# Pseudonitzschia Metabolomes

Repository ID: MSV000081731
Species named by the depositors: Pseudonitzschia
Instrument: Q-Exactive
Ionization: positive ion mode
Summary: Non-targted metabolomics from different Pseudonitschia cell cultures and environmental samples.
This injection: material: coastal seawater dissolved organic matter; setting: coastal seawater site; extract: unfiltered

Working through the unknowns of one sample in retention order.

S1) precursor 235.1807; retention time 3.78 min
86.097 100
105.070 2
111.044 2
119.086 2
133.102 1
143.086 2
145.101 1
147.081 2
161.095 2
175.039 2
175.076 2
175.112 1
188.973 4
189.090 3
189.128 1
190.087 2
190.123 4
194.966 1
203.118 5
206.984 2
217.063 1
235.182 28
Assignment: By mass alone: 86.097 C5H12N+. Possible markers: 86.097 (leucine or isoleucine immonium).

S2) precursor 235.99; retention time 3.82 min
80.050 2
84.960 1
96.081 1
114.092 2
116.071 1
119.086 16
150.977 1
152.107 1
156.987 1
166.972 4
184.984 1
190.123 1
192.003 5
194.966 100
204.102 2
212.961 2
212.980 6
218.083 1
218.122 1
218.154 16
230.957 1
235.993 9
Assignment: Reads as inorganic or metal-containing ion. Confidence 0.80.

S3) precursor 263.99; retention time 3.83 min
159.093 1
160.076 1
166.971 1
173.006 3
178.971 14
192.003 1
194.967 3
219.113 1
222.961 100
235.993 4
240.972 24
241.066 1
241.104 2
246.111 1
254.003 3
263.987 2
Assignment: Reads as inorganic or metal-containing ion. Confidence 0.80.

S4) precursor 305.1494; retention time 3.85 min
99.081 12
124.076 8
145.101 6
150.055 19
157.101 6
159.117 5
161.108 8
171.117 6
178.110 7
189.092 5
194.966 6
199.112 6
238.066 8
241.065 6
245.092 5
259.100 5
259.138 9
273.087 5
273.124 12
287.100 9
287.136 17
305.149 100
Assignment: By mass alone: 171.117 C13H15+, 161.108 C10H13N2+, 159.117 C12H15+, 157.101 C12H13+, 145.101 C11H13+, 99.081 C6H11O+.

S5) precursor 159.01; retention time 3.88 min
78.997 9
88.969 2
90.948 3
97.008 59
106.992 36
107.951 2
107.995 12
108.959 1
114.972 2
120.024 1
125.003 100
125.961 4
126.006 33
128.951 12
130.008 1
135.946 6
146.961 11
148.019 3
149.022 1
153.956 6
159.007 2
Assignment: Reads as calcium adduct ion (CaC6H5N3+). Confidence 0.62.

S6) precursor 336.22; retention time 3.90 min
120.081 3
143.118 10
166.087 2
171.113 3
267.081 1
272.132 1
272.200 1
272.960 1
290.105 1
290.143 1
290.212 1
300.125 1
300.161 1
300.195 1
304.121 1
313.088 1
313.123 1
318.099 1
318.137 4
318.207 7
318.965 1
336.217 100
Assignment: By mass alone: 120.081 C8H10N+. Possible markers: 120.081 (phenylalanine immonium).

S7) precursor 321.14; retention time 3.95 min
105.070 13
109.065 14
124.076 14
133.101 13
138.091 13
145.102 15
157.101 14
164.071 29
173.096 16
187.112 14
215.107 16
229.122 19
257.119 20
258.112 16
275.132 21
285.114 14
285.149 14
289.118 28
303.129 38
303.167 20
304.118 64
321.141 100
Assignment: By mass alone: 157.101 C12H13+, 124.076 C7H10NO+, 105.070 C8H9+.

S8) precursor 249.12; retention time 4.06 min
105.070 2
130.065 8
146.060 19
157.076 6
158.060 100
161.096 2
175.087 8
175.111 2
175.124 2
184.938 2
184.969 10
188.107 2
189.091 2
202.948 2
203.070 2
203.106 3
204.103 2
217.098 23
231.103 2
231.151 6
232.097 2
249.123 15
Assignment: Not annotated.

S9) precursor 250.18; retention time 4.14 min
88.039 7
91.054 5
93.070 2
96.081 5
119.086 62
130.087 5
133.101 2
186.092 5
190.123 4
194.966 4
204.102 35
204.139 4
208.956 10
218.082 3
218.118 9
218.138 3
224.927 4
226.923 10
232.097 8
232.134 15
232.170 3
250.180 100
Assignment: By mass alone: 130.087 C6H12NO2+, 119.086 C9H11+, 96.081 C6H10N+, 91.054 C7H7+, 88.039 C3H6NO2+.

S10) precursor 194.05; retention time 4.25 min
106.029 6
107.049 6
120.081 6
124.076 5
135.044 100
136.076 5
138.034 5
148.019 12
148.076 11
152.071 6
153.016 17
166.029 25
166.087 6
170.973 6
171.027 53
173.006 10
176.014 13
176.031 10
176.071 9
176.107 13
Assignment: Reads as calcium adduct ion (CaC5H15N2OCl+). Confidence 0.55.

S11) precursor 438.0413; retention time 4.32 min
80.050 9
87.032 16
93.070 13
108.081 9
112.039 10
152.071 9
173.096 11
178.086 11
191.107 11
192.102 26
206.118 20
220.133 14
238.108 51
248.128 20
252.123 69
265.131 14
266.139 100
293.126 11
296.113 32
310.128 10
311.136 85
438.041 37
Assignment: By mass alone: 112.039 C5H6NO2+, 108.081 C7H10N+, 93.070 C7H9+, 80.050 C5H6N+.

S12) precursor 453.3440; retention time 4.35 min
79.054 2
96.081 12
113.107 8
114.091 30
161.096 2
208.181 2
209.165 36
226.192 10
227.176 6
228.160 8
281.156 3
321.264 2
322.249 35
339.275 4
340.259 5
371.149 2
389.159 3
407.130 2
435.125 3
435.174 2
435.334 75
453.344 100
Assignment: By mass alone: 113.107 C6H13N2+, 96.081 C6H10N+.

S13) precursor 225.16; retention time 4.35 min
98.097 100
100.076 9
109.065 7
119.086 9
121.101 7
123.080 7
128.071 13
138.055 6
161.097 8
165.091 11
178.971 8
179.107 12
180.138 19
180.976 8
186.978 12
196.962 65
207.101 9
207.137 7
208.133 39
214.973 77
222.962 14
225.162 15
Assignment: By mass alone: 121.101 C9H13+, 119.086 C9H11+, 98.097 C6H12N+.

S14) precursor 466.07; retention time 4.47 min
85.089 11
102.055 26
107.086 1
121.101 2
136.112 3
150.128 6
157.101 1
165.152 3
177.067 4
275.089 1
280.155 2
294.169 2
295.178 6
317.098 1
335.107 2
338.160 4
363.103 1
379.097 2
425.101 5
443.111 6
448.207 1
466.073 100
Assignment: By mass alone: 157.101 C12H13+, 150.128 C10H16N+, 136.112 C9H14N+, 121.101 C9H13+, 107.086 C8H11+, 102.055 C4H8NO2+.

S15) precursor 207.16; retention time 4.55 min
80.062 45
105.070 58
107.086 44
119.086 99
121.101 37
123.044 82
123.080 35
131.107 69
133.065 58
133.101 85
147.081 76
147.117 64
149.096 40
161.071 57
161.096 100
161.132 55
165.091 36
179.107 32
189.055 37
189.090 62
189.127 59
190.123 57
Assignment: By mass alone: 161.132 C12H17+, 147.117 C11H15+, 133.101 C10H13+.

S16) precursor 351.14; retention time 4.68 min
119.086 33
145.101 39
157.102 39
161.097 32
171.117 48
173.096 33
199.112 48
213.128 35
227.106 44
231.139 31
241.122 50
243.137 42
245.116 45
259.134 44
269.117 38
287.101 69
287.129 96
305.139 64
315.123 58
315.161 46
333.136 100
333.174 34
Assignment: By mass alone: 171.117 C13H15+, 157.102 C12H13+, 145.101 C11H13+, 119.086 C9H11+.

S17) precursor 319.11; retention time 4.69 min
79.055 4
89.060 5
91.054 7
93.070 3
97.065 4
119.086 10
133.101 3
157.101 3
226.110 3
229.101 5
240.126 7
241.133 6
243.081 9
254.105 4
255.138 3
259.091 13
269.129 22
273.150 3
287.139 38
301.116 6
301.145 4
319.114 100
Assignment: By mass alone: 157.101 C12H13+, 133.101 C10H13+, 119.086 C9H11+, 97.065 C6H9O+, 93.070 C7H9+, 91.054 C7H7+, 89.060 C4H9O2+, 79.055 C6H7+. Possible markers: 91.054 (benzyl or tropylium).

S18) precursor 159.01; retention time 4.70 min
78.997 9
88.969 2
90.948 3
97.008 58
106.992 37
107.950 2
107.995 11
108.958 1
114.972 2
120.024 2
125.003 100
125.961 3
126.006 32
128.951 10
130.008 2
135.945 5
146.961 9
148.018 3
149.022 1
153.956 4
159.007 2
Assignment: Reads as calcium adduct ion (CaC6H5N3+). Confidence 0.62.

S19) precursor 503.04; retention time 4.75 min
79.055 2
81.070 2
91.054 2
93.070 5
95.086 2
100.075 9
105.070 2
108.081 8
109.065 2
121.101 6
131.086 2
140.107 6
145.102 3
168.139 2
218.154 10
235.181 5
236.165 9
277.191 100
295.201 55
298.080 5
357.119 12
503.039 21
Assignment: By mass alone: 140.107 C8H14NO+, 121.101 C9H13+, 108.081 C7H10N+.

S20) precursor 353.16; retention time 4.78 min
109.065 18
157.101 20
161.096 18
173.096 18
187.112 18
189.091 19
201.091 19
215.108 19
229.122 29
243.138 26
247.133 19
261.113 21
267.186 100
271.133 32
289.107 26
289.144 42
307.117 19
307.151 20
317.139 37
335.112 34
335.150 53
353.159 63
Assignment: By mass alone: 157.101 C12H13+.

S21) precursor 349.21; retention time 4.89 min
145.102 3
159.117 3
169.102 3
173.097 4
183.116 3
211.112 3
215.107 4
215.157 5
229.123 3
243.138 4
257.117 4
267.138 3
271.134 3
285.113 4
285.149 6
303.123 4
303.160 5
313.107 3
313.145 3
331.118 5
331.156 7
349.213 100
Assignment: Reads as calcium adduct ion (CaC13H33N4O4+). Confidence 0.56.

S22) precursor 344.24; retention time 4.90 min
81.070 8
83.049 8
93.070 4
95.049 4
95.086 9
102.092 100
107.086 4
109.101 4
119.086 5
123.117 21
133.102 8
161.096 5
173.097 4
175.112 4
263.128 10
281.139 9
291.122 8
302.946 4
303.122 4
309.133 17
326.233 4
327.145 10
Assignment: By mass alone: 133.102 C10H13+, 123.117 C9H15+, 95.086 C7H11+, 83.049 C5H7O+, 81.070 C6H9+.
